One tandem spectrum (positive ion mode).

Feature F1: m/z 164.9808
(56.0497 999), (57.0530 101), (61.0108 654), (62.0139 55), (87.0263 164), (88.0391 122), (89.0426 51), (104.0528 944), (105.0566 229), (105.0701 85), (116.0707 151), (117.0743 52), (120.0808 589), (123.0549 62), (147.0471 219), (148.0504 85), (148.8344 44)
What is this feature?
Not annotated. It comes off at 1.4 min.

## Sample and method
Source: Mus musculus
Mass spectrometer: Q Exactive
Preparation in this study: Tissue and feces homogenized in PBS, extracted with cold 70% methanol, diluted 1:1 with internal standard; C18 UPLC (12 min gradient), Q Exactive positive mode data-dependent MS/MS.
Genotype: wild type
Extract: 70% methanol
Material: ileum
Title: BAAT knockout mouse metabolome
